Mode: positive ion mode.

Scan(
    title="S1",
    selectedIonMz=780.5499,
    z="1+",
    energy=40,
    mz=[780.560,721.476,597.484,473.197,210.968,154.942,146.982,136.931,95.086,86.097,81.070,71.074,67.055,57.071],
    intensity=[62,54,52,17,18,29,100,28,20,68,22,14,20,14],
    ion=["precursor","","","","","","C2H5NaO4P+","","C7H11+","C5H12N+","C6H9+","","C5H7+","C4H9+"]
)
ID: Likely formula C42H80NO8P ([M+Na]+, ion C42H80NNaO8P+). Class: Glycerophospholipids. Estimated probability 0.87. Retention time: 11.7 min.

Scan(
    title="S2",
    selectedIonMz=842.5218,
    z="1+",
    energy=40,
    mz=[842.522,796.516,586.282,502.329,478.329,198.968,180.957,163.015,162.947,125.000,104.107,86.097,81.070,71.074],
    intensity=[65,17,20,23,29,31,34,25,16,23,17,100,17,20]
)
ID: Losses from the precursor: CH2O2 to 796.516. Low-mass fragments fit 104.107 C5H14NO+, 86.097 C5H12N+, 81.070 C6H9+. Commonly read as 104.107 (choline), though other structures fit. Retention time: 11.7 min.

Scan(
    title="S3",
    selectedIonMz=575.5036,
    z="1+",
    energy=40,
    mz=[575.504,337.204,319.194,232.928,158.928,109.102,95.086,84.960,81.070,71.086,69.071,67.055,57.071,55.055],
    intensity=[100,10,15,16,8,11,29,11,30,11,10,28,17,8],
    ion=["precursor","","","","","C8H13+","C7H11+","","C6H9+","C5H11+","C5H9+","C5H7+","C4H9+","C4H7+"]
)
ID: Ion formula probably C37H67O4+. Estimated probability 0.82. The spectrum may be mixed. Retention time: 11.7 min.

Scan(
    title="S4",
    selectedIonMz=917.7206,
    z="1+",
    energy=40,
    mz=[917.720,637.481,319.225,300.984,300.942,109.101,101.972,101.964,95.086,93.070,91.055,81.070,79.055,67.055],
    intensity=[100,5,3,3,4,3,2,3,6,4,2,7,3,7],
    ion=["precursor","C39H66NaO5+","C18H32NaO3+","","","C8H13+","","","C7H11+","C7H9+","C7H7+","C6H9+","C6H7+","C5H7+"]
)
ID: Ion formula probably C57H98NaO7+. Retention time: 11.7 min.

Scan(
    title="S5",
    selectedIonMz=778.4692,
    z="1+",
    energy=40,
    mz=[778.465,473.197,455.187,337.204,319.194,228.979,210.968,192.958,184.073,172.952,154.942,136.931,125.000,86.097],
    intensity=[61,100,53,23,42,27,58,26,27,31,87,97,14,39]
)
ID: Low-mass fragments fit 86.097 C5H12N+. Retention time: 11.8 min.

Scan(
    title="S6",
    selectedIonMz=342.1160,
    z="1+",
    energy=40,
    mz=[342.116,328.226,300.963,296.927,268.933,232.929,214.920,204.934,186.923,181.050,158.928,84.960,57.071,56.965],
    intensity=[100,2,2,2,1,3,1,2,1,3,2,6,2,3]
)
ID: Low-mass fragments fit 57.071 C4H9+. Retention time: 11.8 min.

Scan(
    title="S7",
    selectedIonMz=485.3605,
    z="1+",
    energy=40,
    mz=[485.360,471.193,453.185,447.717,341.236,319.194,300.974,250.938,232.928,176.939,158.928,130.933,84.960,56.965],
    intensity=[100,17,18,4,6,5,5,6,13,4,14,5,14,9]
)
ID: No annotation. Retention time: 11.8 min.

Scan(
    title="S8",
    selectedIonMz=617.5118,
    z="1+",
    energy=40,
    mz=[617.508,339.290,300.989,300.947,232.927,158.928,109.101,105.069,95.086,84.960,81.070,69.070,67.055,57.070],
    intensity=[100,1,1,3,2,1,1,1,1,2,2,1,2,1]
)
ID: Low-mass fragments fit 109.101 C8H13+, 95.086 C7H11+, 81.070 C6H9+, 69.070 C5H9+, 67.055 C5H7+, 57.070 C4H9+. Retention time: 11.8 min.

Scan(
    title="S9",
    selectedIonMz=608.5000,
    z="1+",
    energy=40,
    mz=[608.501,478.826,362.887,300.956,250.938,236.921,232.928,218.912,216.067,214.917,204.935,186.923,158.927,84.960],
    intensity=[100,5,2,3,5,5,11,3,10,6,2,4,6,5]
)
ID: Reads as inorganic or metal-containing ion. Estimated probability 0.80. Retention time: 11.8 min.

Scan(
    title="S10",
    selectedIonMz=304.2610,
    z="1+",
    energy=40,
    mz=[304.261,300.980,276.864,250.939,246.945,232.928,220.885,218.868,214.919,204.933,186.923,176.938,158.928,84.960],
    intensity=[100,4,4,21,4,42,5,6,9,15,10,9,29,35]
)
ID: Ion formula probably C18H35NNaO+. This ion alone may not settle the call. Some main peaks are unassigned, so the spectrum may be mixed. Retention time: 11.8 min.

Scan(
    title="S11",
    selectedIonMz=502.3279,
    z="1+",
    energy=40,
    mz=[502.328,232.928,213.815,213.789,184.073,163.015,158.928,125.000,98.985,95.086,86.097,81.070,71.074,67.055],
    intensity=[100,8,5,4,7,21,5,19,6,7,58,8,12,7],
    ion=["precursor","","","","C5H15NO4P+","C5H8O4P+","","C2H6O4P+","H4O4P+","C7H11+","C5H12N+","C6H9+","","C5H7+"]
)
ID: Likely formula C26H48NO6P ([M+H]+, ion C26H49NO6P+). Class: Glycerophospholipids. Estimated probability 0.70. Retention time: 11.8 min.

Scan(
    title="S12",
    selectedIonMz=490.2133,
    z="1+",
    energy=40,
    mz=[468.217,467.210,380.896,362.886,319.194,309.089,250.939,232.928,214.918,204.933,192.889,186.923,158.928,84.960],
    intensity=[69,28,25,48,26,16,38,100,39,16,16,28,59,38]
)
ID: Unknown. The spectrum may be mixed. Retention time: 11.8 min.

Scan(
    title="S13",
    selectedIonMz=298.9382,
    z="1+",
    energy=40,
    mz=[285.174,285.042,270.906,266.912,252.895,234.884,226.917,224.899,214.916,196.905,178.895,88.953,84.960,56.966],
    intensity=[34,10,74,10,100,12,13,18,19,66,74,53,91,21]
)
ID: Reads as inorganic or metal-containing ion. Estimated probability 0.80. Retention time: 11.8 min.

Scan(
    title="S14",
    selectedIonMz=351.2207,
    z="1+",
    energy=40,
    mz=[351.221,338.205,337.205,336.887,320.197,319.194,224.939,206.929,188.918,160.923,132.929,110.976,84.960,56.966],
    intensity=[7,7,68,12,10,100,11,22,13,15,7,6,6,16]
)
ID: Losses from the precursor: CH4O to 319.194. Retention time: 11.8 min.

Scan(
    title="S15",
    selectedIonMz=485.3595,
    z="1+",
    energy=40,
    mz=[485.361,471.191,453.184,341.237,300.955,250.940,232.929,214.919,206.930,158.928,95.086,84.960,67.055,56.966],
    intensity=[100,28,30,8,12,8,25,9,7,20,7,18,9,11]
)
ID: Low-mass fragments fit 95.086 C7H11+, 67.055 C5H7+. Retention time: 11.8 min.

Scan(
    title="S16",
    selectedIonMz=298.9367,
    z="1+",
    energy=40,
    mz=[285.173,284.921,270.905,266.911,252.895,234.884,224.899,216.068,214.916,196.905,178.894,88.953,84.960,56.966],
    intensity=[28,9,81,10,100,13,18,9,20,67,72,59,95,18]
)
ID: Reads as inorganic or metal-containing ion. Estimated probability 0.80. Retention time: 11.8 min.

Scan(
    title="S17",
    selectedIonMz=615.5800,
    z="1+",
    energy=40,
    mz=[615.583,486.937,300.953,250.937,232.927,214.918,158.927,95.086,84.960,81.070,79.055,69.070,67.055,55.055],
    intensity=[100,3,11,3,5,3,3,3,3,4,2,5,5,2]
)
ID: Low-mass fragments fit 95.086 C7H11+, 81.070 C6H9+, 79.055 C6H7+, 69.070 C5H9+, 67.055 C5H7+, 55.055 C4H7+. The spectrum may be mixed. Retention time: 11.8 min.

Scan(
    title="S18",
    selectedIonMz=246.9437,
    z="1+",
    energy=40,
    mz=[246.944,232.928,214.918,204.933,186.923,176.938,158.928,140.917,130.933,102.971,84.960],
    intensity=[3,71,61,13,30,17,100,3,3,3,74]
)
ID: Reads as inorganic or metal-containing ion. Estimated probability 0.80. Retention time: 11.8 min.

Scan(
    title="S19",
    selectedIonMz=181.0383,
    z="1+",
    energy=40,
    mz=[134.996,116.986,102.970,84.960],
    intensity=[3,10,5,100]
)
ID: Reads as inorganic or metal-containing ion. Estimated probability 0.80. Retention time: 11.8 min.

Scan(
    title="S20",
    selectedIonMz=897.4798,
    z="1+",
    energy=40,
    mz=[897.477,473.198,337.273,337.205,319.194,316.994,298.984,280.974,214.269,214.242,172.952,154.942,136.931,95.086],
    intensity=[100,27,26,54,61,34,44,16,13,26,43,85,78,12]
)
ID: Low-mass fragments fit 95.086 C7H11+. Retention time: 11.8 min.

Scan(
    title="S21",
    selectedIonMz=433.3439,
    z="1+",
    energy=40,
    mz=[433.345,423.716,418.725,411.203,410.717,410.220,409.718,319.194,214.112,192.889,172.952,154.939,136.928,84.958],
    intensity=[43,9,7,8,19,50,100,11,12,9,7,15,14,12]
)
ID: Ion formula probably C29H46NaO+. This ion alone may not settle the call. Some main peaks are unassigned, so the spectrum may be mixed. The spectrum may be mixed. Retention time: 11.8 min.

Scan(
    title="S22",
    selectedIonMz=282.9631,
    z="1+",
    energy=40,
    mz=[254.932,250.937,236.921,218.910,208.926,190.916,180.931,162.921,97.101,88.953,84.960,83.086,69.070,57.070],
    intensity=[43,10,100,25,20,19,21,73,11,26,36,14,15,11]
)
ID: Losses from the precursor: C2H4 to 254.932, C2H6O to 236.921. Low-mass fragments fit 69.070 C5H9+, 57.070 C4H9+. The spectrum may be mixed. Retention time: 11.8 min.

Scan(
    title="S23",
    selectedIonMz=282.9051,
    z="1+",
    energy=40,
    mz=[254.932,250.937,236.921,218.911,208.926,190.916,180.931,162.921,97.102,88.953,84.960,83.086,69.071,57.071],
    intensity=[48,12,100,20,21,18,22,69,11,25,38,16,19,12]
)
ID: Low-mass fragments fit 69.071 C5H9+, 57.071 C4H9+. The spectrum may be mixed. Retention time: 11.8 min.

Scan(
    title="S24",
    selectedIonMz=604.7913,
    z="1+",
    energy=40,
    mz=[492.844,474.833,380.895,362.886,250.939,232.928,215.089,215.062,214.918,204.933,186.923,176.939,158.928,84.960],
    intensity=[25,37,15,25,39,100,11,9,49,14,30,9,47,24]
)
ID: Reads as inorganic or metal-containing ion. Estimated probability 0.80. Retention time: 11.8 min.

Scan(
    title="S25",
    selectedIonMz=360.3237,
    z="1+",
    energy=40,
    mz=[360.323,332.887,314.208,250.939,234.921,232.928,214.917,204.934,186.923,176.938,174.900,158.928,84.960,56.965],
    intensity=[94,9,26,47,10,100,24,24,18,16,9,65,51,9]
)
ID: Ion formula C22H43NNaO+; adduct and structure open. This ion alone may not settle the call. Some main peaks are unassigned, so the spectrum may be mixed. Retention time: 11.8 min.

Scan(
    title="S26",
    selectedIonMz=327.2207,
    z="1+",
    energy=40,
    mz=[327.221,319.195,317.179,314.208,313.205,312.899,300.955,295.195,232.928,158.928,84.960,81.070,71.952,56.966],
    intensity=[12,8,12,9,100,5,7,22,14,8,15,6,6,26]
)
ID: Low-mass fragments fit 81.070 C6H9+. The spectrum may be mixed. Retention time: 11.8 min.

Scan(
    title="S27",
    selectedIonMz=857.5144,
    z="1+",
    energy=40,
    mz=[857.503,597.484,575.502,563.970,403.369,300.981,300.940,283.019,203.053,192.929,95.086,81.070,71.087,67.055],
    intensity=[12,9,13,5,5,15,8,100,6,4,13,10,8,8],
    ion=["","","","","","","","C6H13NaO9P+","C6H12NaO6+","","C7H11+","C6H9+","C5H11+","C5H7+"]
)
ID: Likely formula C43H79O13P ([M+Na]+, ion C43H79NaO13P+). A better scan would help confirm this. Estimated probability 0.91. Retention time: 11.8 min.

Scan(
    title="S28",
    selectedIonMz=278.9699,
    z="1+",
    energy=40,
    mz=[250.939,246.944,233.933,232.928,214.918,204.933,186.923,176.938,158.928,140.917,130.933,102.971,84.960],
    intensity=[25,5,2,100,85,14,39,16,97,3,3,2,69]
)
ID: Reads as inorganic or metal-containing ion. Estimated probability 0.80. Retention time: 11.8 min.

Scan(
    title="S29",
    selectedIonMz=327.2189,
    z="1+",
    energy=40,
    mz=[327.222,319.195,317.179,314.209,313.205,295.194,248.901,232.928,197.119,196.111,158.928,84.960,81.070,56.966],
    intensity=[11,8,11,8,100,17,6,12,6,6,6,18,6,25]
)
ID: Losses from the precursor: CH4O to 295.194. Low-mass fragments fit 81.070 C6H9+. Retention time: 11.8 min.

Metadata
Organism: Triticum aestivum
Mass spectrometer: Thermo Q Exactive HF-X Orbitrap
Sample metadata: extract: 80% methanol; strain: Zhoumai 22; material: grain; method: positive polarity, C18; chromatography: Reversed phase; Thermo Hypersil GOLD C18 (100 x 2.1mm, 1.9um); sample source: wheat grains
Project: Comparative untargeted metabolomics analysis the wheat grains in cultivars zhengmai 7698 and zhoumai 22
